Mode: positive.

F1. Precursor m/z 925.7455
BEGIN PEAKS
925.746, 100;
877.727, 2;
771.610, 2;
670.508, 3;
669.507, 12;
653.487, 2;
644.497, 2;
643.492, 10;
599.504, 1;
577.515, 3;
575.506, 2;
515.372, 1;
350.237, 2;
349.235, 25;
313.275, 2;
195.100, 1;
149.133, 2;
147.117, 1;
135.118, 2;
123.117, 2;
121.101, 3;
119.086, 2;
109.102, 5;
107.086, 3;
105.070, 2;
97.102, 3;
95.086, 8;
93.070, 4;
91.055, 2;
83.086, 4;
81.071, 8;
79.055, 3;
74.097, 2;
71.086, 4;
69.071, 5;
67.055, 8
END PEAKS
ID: Ion formula probably C56H102NaO8+. Another ion of the same compound would help confirm this. Confidence 0.51. Elutes at 719 s.
Peak formulas, by exact mass: 67.055 C5H7+; 69.071 C5H9+; 71.086 C5H11+; 79.055 C6H7+; 81.071 C6H9+; 83.086 C6H11+; 91.055 C7H7+; 93.070 C7H9+; 95.086 C7H11+; 97.102 C7H13+; 105.070 C8H9+; 107.086 C8H11+; 109.102 C8H13+; 119.086 C9H11+; 121.101 C9H13+; 123.117 C9H15+; 135.118 C10H15+; 147.117 C11H15+; 149.133 C11H17+; 195.100 C9H16NaO3+; 313.275 C19H37O3+; 349.235 C19H34NaO4+; 577.515 C35H70NaO4+; 669.507 C40H70NaO6+; 771.610 C46H84NaO7+; 877.727 C55H98NaO6+; 925.746 precursor

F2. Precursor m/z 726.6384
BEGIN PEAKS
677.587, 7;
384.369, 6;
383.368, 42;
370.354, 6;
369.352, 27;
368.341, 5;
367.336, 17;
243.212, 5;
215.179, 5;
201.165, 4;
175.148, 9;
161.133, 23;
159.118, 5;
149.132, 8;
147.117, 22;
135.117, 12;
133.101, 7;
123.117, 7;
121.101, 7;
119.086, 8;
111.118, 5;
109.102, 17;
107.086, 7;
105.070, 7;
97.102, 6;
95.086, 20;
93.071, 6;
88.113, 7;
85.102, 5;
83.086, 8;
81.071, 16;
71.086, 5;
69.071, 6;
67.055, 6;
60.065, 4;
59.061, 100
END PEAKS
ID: Ion formula C47H84NO4+; adduct and structure open. Another ion of the same compound would help confirm this. Confidence 0.93. Elutes at 719 s.
Peak formulas, by exact mass: 67.055 C5H7+; 69.071 C5H9+; 71.086 C5H11+; 81.071 C6H9+; 83.086 C6H11+; 85.102 C6H13+; 88.113 C5H14N+; 93.071 C7H9+; 95.086 C7H11+; 97.102 C7H13+; 105.070 C8H9+; 107.086 C8H11+; 109.102 C8H13+; 111.118 C8H15+; 119.086 C9H11+; 121.101 C9H13+; 123.117 C9H15+; 133.101 C10H13+; 135.117 C10H15+; 147.117 C11H15+; 149.132 C11H17+; 159.118 C12H15+; 161.133 C12H17+; 175.148 C13H19+; 201.165 C15H21+; 215.179 C16H23+; 243.212 C18H27+; 367.336 C27H43+; 369.352 C27H45+; 383.368 C28H47+; 677.587 C46H77O3+

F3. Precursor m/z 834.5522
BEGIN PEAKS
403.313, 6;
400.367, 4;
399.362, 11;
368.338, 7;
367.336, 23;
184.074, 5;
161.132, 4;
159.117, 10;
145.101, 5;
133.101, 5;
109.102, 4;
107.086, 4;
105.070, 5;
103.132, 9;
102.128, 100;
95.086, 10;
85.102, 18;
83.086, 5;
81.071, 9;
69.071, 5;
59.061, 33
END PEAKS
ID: Fragments with one fitting formula: 145.101 C11H13+, 133.101 C10H13+, 105.070 C8H9+, 102.128 C6H16N+, 95.086 C7H11+, 85.102 C6H13+, 81.071 C6H9+, 59.061 C2H7N2+. Elutes at 720 s.

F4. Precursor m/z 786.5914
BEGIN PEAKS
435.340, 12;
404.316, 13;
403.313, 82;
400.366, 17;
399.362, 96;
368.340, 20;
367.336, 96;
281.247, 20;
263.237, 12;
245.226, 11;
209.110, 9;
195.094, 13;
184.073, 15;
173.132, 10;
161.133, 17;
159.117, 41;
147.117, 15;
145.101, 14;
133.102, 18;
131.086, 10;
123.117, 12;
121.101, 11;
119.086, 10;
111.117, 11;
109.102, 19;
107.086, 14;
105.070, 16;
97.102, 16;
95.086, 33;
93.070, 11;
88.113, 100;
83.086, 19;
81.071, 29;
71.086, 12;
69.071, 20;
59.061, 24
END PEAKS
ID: Fragments with one fitting formula: 133.102 C10H13+, 131.086 C10H11+, 123.117 C9H15+, 121.101 C9H13+, 119.086 C9H11+, 111.117 C8H15+, 109.102 C8H13+, 107.086 C8H11+, 105.070 C8H9+, 97.102 C7H13+, 95.086 C7H11+, 93.070 C7H9+, 88.113 C5H14N+, 83.086 C6H11+, 81.071 C6H9+, 71.086 C5H11+, 69.071 C5H9+, 59.061 C2H7N2+. Elutes at 720 s.

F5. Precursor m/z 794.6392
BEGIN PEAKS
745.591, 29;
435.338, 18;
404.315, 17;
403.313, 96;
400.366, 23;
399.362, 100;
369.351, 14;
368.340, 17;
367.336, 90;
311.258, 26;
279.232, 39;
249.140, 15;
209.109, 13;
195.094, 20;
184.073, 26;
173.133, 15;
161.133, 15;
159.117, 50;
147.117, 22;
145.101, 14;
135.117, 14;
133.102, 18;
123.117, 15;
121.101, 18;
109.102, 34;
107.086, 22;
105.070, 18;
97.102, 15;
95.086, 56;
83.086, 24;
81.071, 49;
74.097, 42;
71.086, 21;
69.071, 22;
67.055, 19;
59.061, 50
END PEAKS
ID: Fragments with one fitting formula: 161.133 C12H17+, 145.101 C11H13+, 135.117 C10H15+, 133.102 C10H13+, 123.117 C9H15+, 121.101 C9H13+, 109.102 C8H13+, 107.086 C8H11+, 105.070 C8H9+, 97.102 C7H13+, 95.086 C7H11+, 83.086 C6H11+, 81.071 C6H9+, 74.097 C4H12N+, 71.086 C5H11+, 69.071 C5H9+, 67.055 C5H7+, 59.061 C2H7N2+. Elutes at 720 s.

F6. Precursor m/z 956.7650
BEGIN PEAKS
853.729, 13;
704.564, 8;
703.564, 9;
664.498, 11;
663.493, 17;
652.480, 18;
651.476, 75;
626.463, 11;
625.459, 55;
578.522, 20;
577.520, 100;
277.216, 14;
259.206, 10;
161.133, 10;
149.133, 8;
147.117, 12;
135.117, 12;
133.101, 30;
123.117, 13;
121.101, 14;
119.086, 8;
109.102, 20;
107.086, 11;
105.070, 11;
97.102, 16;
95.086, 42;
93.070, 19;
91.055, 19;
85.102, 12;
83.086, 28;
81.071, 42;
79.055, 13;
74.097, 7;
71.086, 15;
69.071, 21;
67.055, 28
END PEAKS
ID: Fragments with one fitting formula: 161.133 C12H17+, 149.133 C11H17+, 135.117 C10H15+, 133.101 C10H13+, 123.117 C9H15+, 121.101 C9H13+, 119.086 C9H11+, 109.102 C8H13+, 107.086 C8H11+, 105.070 C8H9+, 97.102 C7H13+, 95.086 C7H11+, 93.070 C7H9+, 91.055 C7H7+, 85.102 C6H13+, 83.086 C6H11+, 81.071 C6H9+, 79.055 C6H7+, 74.097 C4H12N+, 71.086 C5H11+, 69.071 C5H9+, 67.055 C5H7+. Possible markers: 91.055 (benzyl or tropylium). Elutes at 720 s.

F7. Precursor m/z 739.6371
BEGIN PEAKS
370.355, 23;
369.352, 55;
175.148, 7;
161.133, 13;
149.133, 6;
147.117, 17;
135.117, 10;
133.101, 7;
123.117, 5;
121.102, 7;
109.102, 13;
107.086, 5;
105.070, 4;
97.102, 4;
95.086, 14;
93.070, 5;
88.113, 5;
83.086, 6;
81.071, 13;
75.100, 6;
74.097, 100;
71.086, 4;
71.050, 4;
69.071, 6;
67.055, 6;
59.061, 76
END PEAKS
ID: Ion formula probably C48H84NO4+. What was isolated is the M+1 isotope of that ion. Confidence 0.80. Elutes at 721 s.

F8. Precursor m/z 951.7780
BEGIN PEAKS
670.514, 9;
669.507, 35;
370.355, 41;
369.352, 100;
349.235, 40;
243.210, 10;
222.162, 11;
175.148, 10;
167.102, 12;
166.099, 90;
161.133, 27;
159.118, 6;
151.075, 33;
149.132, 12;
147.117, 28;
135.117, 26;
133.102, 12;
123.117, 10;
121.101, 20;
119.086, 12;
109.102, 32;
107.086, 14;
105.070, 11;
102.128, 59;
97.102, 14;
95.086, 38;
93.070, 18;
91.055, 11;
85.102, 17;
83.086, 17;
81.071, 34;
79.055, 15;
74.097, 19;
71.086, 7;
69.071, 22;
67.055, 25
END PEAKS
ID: Fragments with one fitting formula: 161.133 C12H17+, 159.118 C12H15+, 135.117 C10H15+, 133.102 C10H13+, 123.117 C9H15+, 121.101 C9H13+, 119.086 C9H11+, 109.102 C8H13+, 107.086 C8H11+, 105.070 C8H9+, 102.128 C6H16N+, 97.102 C7H13+, 95.086 C7H11+, 93.070 C7H9+, 91.055 C7H7+, 85.102 C6H13+, 83.086 C6H11+, 81.071 C6H9+, 79.055 C6H7+, 74.097 C4H12N+, 71.086 C5H11+, 69.071 C5H9+, 67.055 C5H7+. Elutes at 721 s.

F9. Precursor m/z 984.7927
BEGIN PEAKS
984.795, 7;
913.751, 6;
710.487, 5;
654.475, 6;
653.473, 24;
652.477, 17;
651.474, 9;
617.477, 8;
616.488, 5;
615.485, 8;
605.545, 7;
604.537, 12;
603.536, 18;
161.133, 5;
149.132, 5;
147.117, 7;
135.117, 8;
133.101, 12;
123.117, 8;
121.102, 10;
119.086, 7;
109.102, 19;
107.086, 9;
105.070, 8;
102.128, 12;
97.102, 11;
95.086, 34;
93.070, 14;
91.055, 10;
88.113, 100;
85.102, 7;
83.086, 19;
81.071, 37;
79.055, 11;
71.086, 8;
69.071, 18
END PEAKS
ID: Fragments with one fitting formula: 161.133 C12H17+, 135.117 C10H15+, 133.101 C10H13+, 123.117 C9H15+, 121.102 C9H13+, 119.086 C9H11+, 109.102 C8H13+, 107.086 C8H11+, 105.070 C8H9+, 102.128 C6H16N+, 97.102 C7H13+, 95.086 C7H11+, 93.070 C7H9+, 91.055 C7H7+, 88.113 C5H14N+, 85.102 C6H13+, 83.086 C6H11+, 81.071 C6H9+, 79.055 C6H7+, 71.086 C5H11+, 69.071 C5H9+. Elutes at 721 s.

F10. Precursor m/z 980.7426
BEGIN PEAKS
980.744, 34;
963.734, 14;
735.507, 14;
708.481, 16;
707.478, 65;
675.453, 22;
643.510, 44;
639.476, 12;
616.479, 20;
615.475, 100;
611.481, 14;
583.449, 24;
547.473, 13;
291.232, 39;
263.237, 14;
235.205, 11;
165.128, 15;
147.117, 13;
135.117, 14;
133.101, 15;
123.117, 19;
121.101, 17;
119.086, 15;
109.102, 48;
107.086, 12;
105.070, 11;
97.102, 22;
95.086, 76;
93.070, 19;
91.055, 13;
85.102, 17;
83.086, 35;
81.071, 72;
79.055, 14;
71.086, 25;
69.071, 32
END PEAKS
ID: Fragments with one fitting formula: 147.117 C11H15+, 135.117 C10H15+, 133.101 C10H13+, 123.117 C9H15+, 121.101 C9H13+, 119.086 C9H11+, 109.102 C8H13+, 107.086 C8H11+, 105.070 C8H9+, 97.102 C7H13+, 95.086 C7H11+, 93.070 C7H9+, 91.055 C7H7+, 85.102 C6H13+, 83.086 C6H11+, 81.071 C6H9+, 79.055 C6H7+, 71.086 C5H11+, 69.071 C5H9+. Elutes at 722 s.

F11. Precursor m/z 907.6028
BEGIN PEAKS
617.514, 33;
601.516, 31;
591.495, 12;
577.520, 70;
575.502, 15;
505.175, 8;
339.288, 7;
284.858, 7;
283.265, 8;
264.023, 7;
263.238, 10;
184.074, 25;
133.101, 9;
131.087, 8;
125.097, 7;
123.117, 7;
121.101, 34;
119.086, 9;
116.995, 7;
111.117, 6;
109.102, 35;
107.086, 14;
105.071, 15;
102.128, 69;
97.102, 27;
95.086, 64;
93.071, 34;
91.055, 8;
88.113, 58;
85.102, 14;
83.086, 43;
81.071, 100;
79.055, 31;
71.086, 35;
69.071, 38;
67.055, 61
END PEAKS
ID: Fragments with one fitting formula: 131.087 C10H11+, 123.117 C9H15+, 121.101 C9H13+, 119.086 C9H11+, 111.117 C8H15+, 109.102 C8H13+, 107.086 C8H11+, 105.071 C8H9+, 102.128 C6H16N+, 97.102 C7H13+, 95.086 C7H11+, 93.071 C7H9+, 91.055 C7H7+, 88.113 C5H14N+, 85.102 C6H13+, 83.086 C6H11+, 81.071 C6H9+, 79.055 C6H7+, 71.086 C5H11+, 69.071 C5H9+, 67.055 C5H7+. Elutes at 722 s.

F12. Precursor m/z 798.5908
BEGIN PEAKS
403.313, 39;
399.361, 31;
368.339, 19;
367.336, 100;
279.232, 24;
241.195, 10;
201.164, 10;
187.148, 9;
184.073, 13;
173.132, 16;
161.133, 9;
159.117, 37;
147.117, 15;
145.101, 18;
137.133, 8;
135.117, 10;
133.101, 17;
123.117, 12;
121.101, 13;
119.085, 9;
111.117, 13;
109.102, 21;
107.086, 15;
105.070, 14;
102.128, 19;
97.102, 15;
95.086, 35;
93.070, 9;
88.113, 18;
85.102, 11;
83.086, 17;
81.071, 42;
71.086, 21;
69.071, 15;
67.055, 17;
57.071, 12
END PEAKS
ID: Fragments with one fitting formula: 161.133 C12H17+, 145.101 C11H13+, 137.133 C10H17+, 135.117 C10H15+, 133.101 C10H13+, 123.117 C9H15+, 121.101 C9H13+, 111.117 C8H15+, 109.102 C8H13+, 107.086 C8H11+, 105.070 C8H9+, 102.128 C6H16N+, 97.102 C7H13+, 95.086 C7H11+, 93.070 C7H9+, 88.113 C5H14N+, 85.102 C6H13+, 83.086 C6H11+, 81.071 C6H9+, 71.086 C5H11+, 69.071 C5H9+, 67.055 C5H7+, 57.071 C4H9+. Elutes at 723 s.

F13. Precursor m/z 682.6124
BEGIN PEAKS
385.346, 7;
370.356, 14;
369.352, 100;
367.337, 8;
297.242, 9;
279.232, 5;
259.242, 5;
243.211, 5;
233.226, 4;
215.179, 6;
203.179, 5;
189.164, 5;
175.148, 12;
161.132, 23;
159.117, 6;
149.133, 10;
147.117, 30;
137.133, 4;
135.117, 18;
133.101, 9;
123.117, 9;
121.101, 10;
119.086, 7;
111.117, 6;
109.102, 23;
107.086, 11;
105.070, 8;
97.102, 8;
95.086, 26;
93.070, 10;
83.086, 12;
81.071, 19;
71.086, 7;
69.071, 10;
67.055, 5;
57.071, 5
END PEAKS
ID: Likely the lipid CE 18:2;O (C45H76O3, [M+NH4]+). Confidence 0.84. Elutes at 723 s.
Peak formulas, by exact mass: 57.071 C4H9+; 67.055 C5H7+; 69.071 C5H9+; 71.086 C5H11+; 81.071 C6H9+; 83.086 C6H11+; 93.070 C7H9+; 95.086 C7H11+; 97.102 C7H13+; 105.070 C8H9+; 107.086 C8H11+; 109.102 C8H13+; 111.117 C8H15+; 119.086 C9H11+; 121.101 C9H13+; 123.117 C9H15+; 133.101 C10H13+; 135.117 C10H15+; 137.133 C10H17+; 147.117 C11H15+; 149.133 C11H17+; 159.117 C12H15+; 161.132 C12H17+; 175.148 C13H19+; 189.164 C14H21+; 203.179 C15H23+; 215.179 C16H23+; 233.226 C17H29+; 243.211 C18H27+; 259.242 C19H31+; 279.232 C18H31O2+; 297.242 C18H33O3+; 367.337 C27H43+; 369.352 C27H45+; 385.346 C27H45O+

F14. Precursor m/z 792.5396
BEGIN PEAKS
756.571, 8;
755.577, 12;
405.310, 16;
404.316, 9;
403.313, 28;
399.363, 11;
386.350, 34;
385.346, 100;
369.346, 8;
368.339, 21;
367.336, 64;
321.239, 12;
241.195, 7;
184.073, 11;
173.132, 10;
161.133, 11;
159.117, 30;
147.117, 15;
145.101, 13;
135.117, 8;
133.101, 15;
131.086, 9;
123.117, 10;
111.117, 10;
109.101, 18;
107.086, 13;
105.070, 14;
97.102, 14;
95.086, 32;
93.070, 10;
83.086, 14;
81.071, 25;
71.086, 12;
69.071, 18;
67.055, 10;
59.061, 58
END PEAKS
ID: Fragments with one fitting formula: 161.133 C12H17+, 147.117 C11H15+, 135.117 C10H15+, 133.101 C10H13+, 131.086 C10H11+, 123.117 C9H15+, 111.117 C8H15+, 109.101 C8H13+, 107.086 C8H11+, 105.070 C8H9+, 97.102 C7H13+, 95.086 C7H11+, 93.070 C7H9+, 83.086 C6H11+, 81.071 C6H9+, 71.086 C5H11+, 69.071 C5H9+, 67.055 C5H7+, 59.061 C2H7N2+. Elutes at 723 s.

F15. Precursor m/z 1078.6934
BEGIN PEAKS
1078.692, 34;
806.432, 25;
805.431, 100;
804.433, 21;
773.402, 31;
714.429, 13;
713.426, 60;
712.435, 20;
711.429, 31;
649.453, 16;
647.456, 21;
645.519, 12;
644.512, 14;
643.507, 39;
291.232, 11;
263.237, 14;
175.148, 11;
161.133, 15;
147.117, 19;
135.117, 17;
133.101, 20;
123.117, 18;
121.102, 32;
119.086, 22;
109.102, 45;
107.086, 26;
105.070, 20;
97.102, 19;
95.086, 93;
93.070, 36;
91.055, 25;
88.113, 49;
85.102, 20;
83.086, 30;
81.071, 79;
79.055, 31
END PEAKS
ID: Fragments with one fitting formula: 161.133 C12H17+, 135.117 C10H15+, 133.101 C10H13+, 123.117 C9H15+, 121.102 C9H13+, 119.086 C9H11+, 109.102 C8H13+, 107.086 C8H11+, 105.070 C8H9+, 97.102 C7H13+, 95.086 C7H11+, 93.070 C7H9+, 91.055 C7H7+, 88.113 C5H14N+, 85.102 C6H13+, 83.086 C6H11+, 81.071 C6H9+, 79.055 C6H7+. Possible markers: 91.055 (benzyl or tropylium). Elutes at 723 s.

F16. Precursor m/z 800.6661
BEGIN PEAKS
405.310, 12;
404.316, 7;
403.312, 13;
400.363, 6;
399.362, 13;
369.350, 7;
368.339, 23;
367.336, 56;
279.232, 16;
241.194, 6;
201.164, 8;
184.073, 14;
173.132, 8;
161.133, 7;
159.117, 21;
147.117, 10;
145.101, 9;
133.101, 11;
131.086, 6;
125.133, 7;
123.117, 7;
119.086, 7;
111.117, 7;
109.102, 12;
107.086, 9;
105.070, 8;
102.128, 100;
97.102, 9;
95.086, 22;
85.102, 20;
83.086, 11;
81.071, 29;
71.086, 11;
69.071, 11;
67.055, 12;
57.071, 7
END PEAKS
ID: Fragments with one fitting formula: 161.133 C12H17+, 147.117 C11H15+, 133.101 C10H13+, 131.086 C10H11+, 125.133 C9H17+, 123.117 C9H15+, 119.086 C9H11+, 111.117 C8H15+, 109.102 C8H13+, 107.086 C8H11+, 105.070 C8H9+, 102.128 C6H16N+, 97.102 C7H13+, 95.086 C7H11+, 85.102 C6H13+, 83.086 C6H11+, 81.071 C6H9+, 71.086 C5H11+, 69.071 C5H9+, 67.055 C5H7+, 57.071 C4H9+. Elutes at 723 s.

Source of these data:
Source: Homo sapiens
Sample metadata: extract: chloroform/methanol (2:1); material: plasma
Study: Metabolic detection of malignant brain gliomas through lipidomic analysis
